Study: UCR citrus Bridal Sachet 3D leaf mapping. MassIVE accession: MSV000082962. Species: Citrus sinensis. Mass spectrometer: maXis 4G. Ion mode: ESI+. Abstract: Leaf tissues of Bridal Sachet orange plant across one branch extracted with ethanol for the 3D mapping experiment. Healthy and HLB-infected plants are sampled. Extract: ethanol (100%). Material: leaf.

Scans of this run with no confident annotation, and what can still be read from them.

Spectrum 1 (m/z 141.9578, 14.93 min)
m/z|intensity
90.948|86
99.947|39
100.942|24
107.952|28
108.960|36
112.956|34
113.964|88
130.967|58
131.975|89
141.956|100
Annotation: Likely inorganic or metal-containing ion.

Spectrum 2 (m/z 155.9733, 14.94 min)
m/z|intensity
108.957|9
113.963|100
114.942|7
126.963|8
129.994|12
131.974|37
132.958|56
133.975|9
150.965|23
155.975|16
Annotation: Likely inorganic or metal-containing ion.

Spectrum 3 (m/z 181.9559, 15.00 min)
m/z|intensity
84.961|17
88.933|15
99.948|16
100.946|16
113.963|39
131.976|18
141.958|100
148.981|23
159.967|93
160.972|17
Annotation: Likely inorganic or metal-containing ion. A better scan would help confirm this.
